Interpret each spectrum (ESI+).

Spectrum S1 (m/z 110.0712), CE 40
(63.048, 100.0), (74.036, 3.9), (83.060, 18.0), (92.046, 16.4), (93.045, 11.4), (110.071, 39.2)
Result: Ion formula C5H8N3+; adduct and structure open. May be an in-source fragment. Much of the strong signal is not assigned to this ion. The spectrum may be mixed. Eluted at 9.3 min.

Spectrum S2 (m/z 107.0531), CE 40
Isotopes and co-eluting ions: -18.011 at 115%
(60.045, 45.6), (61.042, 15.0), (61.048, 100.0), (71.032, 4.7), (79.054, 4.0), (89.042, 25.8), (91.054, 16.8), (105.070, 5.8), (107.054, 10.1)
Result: Ion formula C3H8NO3+; adduct and structure open. What was isolated is the M+1 isotope of that ion. Eluted at 9.3 min.

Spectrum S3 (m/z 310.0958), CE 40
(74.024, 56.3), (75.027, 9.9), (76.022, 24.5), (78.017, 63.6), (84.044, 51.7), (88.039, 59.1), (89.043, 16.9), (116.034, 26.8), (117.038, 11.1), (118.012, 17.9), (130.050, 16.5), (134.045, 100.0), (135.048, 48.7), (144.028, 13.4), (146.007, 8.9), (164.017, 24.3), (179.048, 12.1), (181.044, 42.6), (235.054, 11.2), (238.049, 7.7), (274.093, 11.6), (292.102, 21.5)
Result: Small ions: 130.050 C5H8NO3+, 116.034 C4H6NO3+, 88.039 C3H6NO2+, 84.044 C4H6NO+, 74.024 C2H4NO2+. Commonly read as 84.044 (glutamate or glutamine fragment), though other structures fit. No confident formula. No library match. Eluted at 9.3 min.

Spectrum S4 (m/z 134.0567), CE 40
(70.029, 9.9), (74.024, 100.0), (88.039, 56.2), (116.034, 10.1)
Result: Small ions: 88.039 C3H6NO2+, 74.024 C2H4NO2+, 70.029 C3H4NO+. No confident formula. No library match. The spectrum may be mixed. Eluted at 9.3 min.

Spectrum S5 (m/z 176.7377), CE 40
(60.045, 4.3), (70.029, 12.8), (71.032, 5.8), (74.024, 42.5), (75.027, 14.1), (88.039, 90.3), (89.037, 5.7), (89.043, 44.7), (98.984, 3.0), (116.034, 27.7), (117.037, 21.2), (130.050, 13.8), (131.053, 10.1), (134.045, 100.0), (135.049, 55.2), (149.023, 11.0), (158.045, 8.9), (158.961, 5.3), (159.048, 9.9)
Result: No confident formula. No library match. The spectrum may be mixed. Eluted at 9.3 min.

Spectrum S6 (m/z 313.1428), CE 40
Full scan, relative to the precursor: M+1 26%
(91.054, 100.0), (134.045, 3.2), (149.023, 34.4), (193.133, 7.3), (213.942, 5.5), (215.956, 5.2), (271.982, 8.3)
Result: Small ions: 91.054 C7H7+. Commonly read as 91.054 (benzyl or tropylium), though other structures fit. No confident formula. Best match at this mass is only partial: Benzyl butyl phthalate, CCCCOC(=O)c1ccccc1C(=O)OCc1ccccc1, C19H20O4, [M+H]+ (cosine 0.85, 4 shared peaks). Eluted at 9.3 min.

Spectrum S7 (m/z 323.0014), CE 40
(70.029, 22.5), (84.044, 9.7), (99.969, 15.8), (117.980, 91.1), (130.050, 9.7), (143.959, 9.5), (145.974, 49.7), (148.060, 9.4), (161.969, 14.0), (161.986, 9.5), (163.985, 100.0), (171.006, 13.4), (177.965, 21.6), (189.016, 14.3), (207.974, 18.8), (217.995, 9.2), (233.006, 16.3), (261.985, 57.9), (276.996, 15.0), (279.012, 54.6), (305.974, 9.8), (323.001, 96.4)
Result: Mass differences fit CO2 to 279.012, CH2O2 to 276.996. Small ions: 84.044 C4H6NO+, 70.029 C3H4NO+. No confident formula. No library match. Eluted at 9.3 min.

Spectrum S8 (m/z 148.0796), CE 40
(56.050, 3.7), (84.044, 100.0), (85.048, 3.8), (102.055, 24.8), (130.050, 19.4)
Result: Likely Glutamine, NC(=O)CCC(N)C(=O)O (C5H10N2O3, [M+H]+). Likely class: Carboxylic acids and derivatives. What was isolated is the M+1 isotope of that ion. Estimated probability 0.85. The spectrum may be mixed. Eluted at 9.3 min.

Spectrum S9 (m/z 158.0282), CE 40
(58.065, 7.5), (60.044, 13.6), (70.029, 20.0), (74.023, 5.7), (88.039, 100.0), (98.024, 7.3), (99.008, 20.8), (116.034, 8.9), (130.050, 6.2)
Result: Small ions: 98.024 C4H4NO2+, 88.039 C3H6NO2+, 74.023 C2H4NO2+, 70.029 C3H4NO+, 60.044 C2H6NO+. No confident formula. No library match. The spectrum may be mixed. Eluted at 9.4 min.

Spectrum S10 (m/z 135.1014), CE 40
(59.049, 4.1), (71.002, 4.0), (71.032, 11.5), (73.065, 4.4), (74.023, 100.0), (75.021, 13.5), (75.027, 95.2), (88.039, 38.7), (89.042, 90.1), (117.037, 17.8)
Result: C6H15O3+; most likely C6H14O3 as [M+H]+. No structure assigned. Much of the strong signal is not assigned to this ion. The spectrum may be mixed. Eluted at 9.4 min.

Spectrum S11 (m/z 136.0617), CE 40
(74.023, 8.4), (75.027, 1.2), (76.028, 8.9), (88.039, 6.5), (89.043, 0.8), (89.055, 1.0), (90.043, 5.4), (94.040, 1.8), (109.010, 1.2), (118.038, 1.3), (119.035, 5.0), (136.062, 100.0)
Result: Best ion formula, uncertain: C5H6N5+. May be an in-source fragment. The spectrum may be mixed. Eluted at 9.4 min.

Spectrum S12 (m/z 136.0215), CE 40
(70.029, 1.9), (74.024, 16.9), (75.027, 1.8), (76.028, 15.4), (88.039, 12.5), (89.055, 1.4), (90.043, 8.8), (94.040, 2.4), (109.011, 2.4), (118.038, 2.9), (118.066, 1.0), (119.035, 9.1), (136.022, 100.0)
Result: Best ion formula, uncertain: C7H6NS+. A better scan would help confirm this. The spectrum may be mixed. Eluted at 9.4 min.

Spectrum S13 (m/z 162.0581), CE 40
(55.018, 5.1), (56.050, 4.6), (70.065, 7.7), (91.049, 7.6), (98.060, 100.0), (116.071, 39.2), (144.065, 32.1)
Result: Best ion formula, uncertain: C6H12NO2S+. Estimated probability 0.78. The spectrum may be mixed. Eluted at 9.4 min.
Peaks: m/z 116.071 C5H10NO2+ (CH2S lost) | m/z 98.060 C5H8NO+ (CH4OS lost) | m/z 70.065 C4H8N+ (C2H4O2S lost) | m/z 56.050 C3H6N+ (C3H6O2S lost) | m/z 55.018 C3H3O+ (C3H9NOS lost)

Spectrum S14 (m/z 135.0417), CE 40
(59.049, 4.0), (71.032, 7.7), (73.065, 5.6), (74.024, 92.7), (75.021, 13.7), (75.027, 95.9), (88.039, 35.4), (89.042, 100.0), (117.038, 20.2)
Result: Small ions: 88.039 C3H6NO2+, 74.024 C2H4NO2+. No confident formula. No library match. The spectrum may be mixed. Eluted at 9.4 min.

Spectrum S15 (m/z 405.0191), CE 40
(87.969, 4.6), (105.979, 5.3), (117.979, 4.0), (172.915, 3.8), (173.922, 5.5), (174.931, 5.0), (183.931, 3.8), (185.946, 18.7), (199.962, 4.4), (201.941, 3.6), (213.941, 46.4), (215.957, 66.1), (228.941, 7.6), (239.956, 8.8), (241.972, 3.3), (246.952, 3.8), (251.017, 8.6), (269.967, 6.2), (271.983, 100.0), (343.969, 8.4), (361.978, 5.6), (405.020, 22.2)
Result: Reads as inorganic or metal-containing ion. Estimated probability 0.80. Eluted at 9.4 min.

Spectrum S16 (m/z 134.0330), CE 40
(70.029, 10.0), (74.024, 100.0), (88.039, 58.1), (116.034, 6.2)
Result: Small ions: 88.039 C3H6NO2+, 74.024 C2H4NO2+, 70.029 C3H4NO+. No confident formula. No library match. The spectrum may be mixed. Eluted at 9.4 min.

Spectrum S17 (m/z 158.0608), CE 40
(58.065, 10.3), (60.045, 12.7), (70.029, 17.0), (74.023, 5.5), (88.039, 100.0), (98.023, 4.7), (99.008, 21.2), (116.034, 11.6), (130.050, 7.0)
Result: No confident formula. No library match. The spectrum may be mixed. Eluted at 9.4 min.

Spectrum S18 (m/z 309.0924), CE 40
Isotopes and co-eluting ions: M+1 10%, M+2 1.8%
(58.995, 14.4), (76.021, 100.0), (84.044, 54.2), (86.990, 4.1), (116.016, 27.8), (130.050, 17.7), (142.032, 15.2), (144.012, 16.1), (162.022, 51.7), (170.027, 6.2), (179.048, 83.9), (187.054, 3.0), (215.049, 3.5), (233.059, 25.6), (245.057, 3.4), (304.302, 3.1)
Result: Small ions: 130.050 C5H8NO3+, 84.044 C4H6NO+. Commonly read as 84.044 (glutamate or glutamine fragment), though other structures fit. No confident formula. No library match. Eluted at 9.4 min.

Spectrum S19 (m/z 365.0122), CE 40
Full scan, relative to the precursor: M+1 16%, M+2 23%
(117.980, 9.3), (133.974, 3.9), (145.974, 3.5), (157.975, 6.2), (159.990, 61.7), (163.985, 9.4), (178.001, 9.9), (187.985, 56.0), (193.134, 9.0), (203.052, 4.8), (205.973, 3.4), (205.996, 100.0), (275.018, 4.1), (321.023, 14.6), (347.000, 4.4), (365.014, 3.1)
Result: Mass differences fit CO2 to 321.023. Formula candidates: C9H10N4O10P+ 0.16. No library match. Eluted at 9.4 min.

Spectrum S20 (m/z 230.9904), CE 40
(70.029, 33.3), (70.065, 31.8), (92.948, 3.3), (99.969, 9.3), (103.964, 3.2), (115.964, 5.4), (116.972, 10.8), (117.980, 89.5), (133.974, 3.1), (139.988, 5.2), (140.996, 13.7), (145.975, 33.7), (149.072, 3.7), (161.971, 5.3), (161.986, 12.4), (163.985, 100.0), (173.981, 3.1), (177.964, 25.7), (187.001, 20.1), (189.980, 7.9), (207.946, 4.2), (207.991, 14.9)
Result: Reads as inorganic or metal-containing ion. Estimated probability 0.80. Eluted at 9.4 min.

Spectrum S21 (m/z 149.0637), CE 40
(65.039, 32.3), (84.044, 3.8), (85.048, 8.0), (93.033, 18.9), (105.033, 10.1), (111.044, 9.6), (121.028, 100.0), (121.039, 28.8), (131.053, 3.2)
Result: Ion formula C5H10NO4+; adduct and structure open. What was isolated is the M+1 isotope of that ion. The spectrum may be mixed. Eluted at 9.4 min.

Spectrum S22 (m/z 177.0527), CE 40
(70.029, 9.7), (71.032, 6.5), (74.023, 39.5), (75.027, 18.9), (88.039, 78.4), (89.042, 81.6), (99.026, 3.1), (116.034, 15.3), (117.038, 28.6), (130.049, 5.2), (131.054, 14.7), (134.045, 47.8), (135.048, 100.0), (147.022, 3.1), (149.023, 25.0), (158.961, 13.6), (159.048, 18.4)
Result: Small ions: 70.029 C3H4NO+. No confident formula. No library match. The spectrum may be mixed. Eluted at 9.4 min.

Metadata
Acquired on: Thermo Q Exactive HF-X Orbitrap
Method: data-dependent MS/MS, positive mode
Run type: pooled QC
Run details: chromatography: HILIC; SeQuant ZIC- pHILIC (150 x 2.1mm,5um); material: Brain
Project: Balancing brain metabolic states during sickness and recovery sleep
